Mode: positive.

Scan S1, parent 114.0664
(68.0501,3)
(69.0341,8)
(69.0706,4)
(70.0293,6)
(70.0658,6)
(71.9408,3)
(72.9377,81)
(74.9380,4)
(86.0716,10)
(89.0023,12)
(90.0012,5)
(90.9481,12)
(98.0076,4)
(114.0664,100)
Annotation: Best ion formula, uncertain: C4H8N3O+. Elutes at 6.2 min.

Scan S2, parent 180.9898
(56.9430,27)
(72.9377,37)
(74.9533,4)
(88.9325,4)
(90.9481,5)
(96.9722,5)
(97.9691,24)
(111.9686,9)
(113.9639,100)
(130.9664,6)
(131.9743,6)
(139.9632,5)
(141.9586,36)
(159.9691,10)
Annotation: Reads as inorganic or metal-containing ion. Elutes at 6.2 min.

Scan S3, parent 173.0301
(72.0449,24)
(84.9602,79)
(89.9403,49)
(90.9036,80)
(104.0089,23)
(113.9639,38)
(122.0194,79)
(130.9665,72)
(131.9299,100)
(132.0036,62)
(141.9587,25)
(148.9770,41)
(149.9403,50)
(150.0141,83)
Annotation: Reads as inorganic or metal-containing ion. Elutes at 6.2 min.

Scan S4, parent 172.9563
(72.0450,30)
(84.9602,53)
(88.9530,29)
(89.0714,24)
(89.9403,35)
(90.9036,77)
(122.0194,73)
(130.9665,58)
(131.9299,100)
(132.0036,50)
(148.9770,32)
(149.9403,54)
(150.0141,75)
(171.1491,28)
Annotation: Reads as inorganic or metal-containing ion. Elutes at 6.1 min.

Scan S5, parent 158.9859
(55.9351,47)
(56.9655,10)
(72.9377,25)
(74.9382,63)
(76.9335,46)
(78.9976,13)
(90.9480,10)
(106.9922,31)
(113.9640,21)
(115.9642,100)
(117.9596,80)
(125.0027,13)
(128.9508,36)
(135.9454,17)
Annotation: Reads as inorganic or metal-containing ion. Elutes at 6.2 min.

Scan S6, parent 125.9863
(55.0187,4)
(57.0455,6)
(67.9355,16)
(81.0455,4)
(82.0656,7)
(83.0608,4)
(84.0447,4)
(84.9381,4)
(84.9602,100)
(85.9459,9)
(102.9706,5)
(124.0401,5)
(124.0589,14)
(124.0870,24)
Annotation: No confident match or formula. Elutes at 6.2 min.

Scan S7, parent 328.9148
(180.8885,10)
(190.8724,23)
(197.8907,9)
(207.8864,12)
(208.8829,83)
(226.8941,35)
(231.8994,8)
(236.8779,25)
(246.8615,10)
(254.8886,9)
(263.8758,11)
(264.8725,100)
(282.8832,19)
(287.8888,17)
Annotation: Reads as inorganic or metal-containing ion. Elutes at 6.2 min.

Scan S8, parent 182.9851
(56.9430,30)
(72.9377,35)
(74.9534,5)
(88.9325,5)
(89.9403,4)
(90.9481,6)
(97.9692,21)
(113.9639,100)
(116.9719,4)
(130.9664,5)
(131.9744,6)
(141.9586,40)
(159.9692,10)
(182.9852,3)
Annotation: Reads as inorganic or metal-containing ion. Elutes at 6.2 min.

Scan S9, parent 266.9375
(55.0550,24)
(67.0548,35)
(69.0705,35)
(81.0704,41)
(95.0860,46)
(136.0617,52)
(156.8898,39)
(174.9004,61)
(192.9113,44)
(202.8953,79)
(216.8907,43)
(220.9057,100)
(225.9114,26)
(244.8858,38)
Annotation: Reads as inorganic or metal-containing ion. A better scan would help confirm this. Elutes at 6.2 min.

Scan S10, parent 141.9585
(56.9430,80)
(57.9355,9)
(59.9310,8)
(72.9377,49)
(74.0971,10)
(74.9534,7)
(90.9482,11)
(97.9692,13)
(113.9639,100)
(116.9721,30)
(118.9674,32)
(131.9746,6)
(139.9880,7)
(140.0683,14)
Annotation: Reads as inorganic or metal-containing ion. Elutes at 6.1 min.

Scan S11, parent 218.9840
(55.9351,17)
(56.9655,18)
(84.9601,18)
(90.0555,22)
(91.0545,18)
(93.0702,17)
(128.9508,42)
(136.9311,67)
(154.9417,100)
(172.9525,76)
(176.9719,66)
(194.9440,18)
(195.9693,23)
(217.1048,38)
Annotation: Reads as inorganic or metal-containing ion. A better scan would help confirm this. Elutes at 6.2 min.

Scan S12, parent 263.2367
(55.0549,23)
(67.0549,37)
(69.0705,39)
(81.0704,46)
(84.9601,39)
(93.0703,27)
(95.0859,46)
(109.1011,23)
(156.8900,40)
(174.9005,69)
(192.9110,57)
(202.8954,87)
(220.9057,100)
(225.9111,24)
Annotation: The ion is C18H31O+. Much of the strong signal is not assigned to this ion. Elutes at 6.2 min.

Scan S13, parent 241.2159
(55.0549,50) (C4H7+)
(55.9351,52)
(57.0707,64) (C4H9+)
(67.0549,64) (C5H7+)
(69.0705,66) (C5H9+)
(72.9377,71)
(81.0704,86) (C6H9+)
(84.9602,100)
(95.0858,89) (C7H11+)
(109.1014,43) (C8H13+)
(113.9639,60)
(199.9967,72)
(208.8834,62)
(218.0067,43)
Annotation: Likely formula C15H28O2 ([M+H]+, ion C15H29O2+). Elutes at 6.2 min.

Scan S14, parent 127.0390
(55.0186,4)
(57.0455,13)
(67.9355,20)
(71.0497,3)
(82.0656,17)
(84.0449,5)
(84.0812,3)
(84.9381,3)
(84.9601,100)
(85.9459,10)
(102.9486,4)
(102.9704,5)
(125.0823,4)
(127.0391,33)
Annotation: Best ion formula, uncertain: C6H7O3+. This spectrum alone may not be enough to confirm it. Much of the strong signal is not assigned to this ion. Elutes at 6.2 min.

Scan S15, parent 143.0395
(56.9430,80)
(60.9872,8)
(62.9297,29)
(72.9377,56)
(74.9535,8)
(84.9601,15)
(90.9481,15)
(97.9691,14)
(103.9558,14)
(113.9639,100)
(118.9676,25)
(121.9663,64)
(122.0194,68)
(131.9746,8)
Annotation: Reads as inorganic or metal-containing ion. Elutes at 6.2 min.

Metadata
Species: Mus musculus
Mass spectrometer: Q Exactive
Study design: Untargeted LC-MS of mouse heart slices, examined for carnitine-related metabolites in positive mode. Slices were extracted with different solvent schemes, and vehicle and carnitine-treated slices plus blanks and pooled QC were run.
Sample: latitude and longitude as deposited: 35.19 N, 97.44 W; method: C8 column, positive mode, Q Exactive; treatment: carnitine; material: heart slices; extract: methanol-water (1:1)
Title: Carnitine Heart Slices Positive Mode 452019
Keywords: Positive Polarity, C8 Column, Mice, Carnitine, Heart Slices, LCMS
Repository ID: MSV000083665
